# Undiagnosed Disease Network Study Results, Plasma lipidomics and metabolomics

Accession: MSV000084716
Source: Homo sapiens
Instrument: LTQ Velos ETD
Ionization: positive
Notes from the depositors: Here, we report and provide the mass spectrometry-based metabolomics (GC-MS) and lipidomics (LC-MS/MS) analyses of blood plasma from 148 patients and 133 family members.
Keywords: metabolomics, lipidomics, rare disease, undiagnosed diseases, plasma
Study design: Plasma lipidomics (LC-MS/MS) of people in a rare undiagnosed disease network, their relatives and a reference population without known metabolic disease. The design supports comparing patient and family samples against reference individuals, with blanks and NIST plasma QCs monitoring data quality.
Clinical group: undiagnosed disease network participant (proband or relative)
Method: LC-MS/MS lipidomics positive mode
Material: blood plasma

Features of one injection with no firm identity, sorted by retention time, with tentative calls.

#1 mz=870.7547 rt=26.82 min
[853.748,100] "C55H99NO5+•"|[835.767,6]
[599.543,40] "C40H71O3+"|[575.536,4]
[573.510,52] "C34H69O6+"|[571.533,5]
Annotation: Best ion formula, uncertain: C55H100NO6+.

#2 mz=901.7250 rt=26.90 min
[901.727,100] "precursor"|[623.502,3]
[622.490,11]|[621.486,36]
[619.471,3]|[601.519,2]
[600.508,7]|[599.505,25] "C39H67O4+"
[263.237,3] "C18H31O+"|[95.085,2] "C7H11+"
Annotation: Best ion formula, uncertain: C57H98NaO6+.

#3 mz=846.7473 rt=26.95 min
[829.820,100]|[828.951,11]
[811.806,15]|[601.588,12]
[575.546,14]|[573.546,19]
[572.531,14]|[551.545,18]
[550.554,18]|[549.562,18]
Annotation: Best ion formula, uncertain: C53H98NO6+. What was isolated is the M+2 isotope of that ion.

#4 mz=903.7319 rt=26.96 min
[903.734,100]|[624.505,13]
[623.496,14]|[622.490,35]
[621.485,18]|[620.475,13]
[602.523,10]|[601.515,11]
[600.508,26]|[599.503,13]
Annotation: No annotation.

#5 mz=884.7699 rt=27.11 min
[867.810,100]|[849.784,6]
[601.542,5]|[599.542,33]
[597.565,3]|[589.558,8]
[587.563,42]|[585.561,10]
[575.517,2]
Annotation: Best ion formula, uncertain: C56H102NO6+. This scan alone may not settle the call. Much of the strong signal is not assigned to this ion.

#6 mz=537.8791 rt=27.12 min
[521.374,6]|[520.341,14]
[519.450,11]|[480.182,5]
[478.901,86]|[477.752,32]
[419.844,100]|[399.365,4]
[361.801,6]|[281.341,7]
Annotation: Reads as inorganic or metal-containing ion. This scan alone may not settle the call.

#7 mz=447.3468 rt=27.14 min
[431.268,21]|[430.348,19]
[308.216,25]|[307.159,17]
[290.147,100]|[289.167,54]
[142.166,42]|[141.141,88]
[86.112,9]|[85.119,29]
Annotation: Best ion formula, uncertain: C28H47O4+. This scan alone may not settle the call. Much of the strong signal is not assigned to this ion.

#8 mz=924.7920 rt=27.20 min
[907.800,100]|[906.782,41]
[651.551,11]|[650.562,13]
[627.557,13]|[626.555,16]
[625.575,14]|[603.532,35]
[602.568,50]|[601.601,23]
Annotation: The ion is C59H104NO6+. What was isolated is the M+2 isotope of that ion.

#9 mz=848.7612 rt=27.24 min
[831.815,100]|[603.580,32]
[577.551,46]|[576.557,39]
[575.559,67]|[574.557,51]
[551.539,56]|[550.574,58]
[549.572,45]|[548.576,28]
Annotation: Best ion formula, uncertain: C53H100NO6+. What was isolated is the M+2 isotope of that ion.

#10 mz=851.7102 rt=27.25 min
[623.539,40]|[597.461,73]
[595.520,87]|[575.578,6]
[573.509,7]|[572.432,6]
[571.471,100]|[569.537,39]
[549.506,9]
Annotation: Best ion formula, uncertain: C53H96NaO6+. This scan alone may not settle the call.

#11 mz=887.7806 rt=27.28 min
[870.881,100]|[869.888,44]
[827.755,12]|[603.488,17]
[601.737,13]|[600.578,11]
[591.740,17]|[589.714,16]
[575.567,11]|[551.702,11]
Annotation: Best ion formula, uncertain: C55H103N2O6+. This ion alone may not settle the call.

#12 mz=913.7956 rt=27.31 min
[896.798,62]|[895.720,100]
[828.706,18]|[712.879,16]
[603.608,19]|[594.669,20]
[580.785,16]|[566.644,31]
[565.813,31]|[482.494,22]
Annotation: Best ion formula, uncertain: C57H105N2O6+. This ion alone may not settle the call.

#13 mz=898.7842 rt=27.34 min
[882.394,2]|[881.782,100] "C57H103NO5+•"
[863.767,6]|[603.519,4]
[601.530,55]|[599.556,41]
Annotation: Best ion formula, uncertain: C57H104NO6+.

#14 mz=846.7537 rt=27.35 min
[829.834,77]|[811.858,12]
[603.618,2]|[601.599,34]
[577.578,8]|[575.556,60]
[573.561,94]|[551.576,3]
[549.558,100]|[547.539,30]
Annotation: The ion is C53H100NO6+. This scan alone may not settle the call.

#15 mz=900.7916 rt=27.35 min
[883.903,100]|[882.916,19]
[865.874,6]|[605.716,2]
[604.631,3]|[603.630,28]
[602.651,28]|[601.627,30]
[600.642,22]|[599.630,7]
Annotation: Best ion formula, uncertain: C57H104NO6+. What was isolated is the M+2 isotope of that ion.

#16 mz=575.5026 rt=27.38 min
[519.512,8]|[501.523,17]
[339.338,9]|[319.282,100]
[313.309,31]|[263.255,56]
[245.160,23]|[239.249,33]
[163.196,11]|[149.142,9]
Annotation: The ion is C37H67O4+. This scan alone may not settle the call.

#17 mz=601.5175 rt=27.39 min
[601.518,100] "precursor"|[263.237,24] "C18H31O+"
[149.133,20] "C11H17+"|[135.117,35] "C10H15+"
[123.117,27] "C9H15+"|[121.101,38] "C9H13+"
[109.101,51] "C8H13+"|[97.101,20] "C7H13+"
[95.085,70] "C7H11+"|[93.070,20] "C7H9+"
Annotation: C39H69O4+; most likely C39H70O5 as [M+H-H2O]+. No structure assigned.

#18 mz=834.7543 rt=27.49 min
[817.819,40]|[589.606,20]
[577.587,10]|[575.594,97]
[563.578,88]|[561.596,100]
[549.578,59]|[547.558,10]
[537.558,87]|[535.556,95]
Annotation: Best ion formula, uncertain: C52H100NO6+.

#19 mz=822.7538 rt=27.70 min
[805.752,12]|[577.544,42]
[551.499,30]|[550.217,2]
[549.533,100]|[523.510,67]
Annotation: The ion is C51H100NO6+.

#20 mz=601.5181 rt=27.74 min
[601.520,100] "precursor"|[265.253,15] "C18H33O+"
[263.237,18] "C18H31O+"|[149.133,12] "C11H17+"
[135.117,19] "C10H15+"|[123.117,14] "C9H15+"
[121.101,20] "C9H13+"|[109.101,26] "C8H13+"
[97.101,11] "C7H13+"|[95.085,38] "C7H11+"
Annotation: C39H69O4+; most likely C39H70O5 as [M+H-H2O]+. No structure assigned.

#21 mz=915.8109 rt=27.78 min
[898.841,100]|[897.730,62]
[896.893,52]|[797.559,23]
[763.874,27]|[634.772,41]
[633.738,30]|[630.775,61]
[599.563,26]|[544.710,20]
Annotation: Best ion formula, uncertain: C57H107N2O6+. This ion alone may not settle the call.

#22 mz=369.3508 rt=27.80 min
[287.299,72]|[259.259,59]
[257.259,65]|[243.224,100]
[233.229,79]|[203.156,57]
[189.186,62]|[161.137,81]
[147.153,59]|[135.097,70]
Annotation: Best ion formula, uncertain: C27H45+. This scan alone may not settle the call. Much of the strong signal is not assigned to this ion.

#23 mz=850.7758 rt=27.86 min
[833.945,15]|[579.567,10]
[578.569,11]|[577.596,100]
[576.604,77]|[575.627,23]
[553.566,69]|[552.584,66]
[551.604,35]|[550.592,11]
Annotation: Best ion formula, uncertain: C53H102NO6+. What was isolated is the M+2 isotope of that ion.

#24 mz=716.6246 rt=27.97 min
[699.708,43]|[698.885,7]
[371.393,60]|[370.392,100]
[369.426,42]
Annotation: Best ion formula, uncertain: C49H80NO2+. What was isolated is the M+2 isotope of that ion.

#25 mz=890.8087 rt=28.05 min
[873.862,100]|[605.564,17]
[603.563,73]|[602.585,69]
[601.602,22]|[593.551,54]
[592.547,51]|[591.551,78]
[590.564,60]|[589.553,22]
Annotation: Best ion formula, uncertain: C56H106NO6+. What was isolated is the M+2 isotope of that ion.

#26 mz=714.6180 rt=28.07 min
[697.571,27]|[696.564,4]
[551.544,2]|[441.369,2]
[369.341,100] "C26H43N+•"
Annotation: Best ion formula, uncertain: C49H80NO2+.

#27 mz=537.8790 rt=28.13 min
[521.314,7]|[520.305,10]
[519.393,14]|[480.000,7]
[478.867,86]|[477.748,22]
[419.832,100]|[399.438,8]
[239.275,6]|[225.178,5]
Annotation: Reads as inorganic or metal-containing ion.

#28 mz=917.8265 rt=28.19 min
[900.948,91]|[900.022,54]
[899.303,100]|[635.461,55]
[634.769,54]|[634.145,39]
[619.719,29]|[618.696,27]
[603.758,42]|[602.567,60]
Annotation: Best ion formula, uncertain: C57H109N2O6+. This ion alone may not settle the call.

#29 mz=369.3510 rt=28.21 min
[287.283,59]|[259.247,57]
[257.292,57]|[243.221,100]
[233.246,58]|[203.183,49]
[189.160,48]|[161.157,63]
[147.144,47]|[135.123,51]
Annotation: The ion is C27H45+. This scan alone may not settle the call. Much of the strong signal is not assigned to this ion.

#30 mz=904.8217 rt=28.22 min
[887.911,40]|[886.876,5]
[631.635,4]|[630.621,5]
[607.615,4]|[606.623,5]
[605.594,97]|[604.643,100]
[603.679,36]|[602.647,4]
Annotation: Best ion formula, uncertain: C57H108NO6+. What was isolated is the M+2 isotope of that ion.

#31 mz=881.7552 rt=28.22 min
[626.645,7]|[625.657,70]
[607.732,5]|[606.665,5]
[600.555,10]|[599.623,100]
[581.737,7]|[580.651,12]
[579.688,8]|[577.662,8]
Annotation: The ion is C55H102NaO6+. This scan alone may not settle the call.

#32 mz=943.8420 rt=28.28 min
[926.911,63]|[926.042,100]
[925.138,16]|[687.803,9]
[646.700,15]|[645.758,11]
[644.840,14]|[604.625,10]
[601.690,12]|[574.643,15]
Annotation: Best ion formula, uncertain: C59H111N2O6+. This ion alone may not settle the call.

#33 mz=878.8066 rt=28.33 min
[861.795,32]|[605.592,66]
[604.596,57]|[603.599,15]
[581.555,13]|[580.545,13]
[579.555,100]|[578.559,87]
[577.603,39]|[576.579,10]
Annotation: Best ion formula, uncertain: C55H106NO6+. What was isolated is the M+2 isotope of that ion.

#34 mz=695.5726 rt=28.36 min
[695.574,67] "precursor"|[369.352,10] "C27H45+"
[327.230,100] "C20H32NaO2+"|[175.148,2]
[161.133,4]|[147.117,4] "C11H15+"
[135.117,3]|[95.085,2]
Annotation: Likely the lipid CE 20:4 (C47H76O2, [M+Na]+).
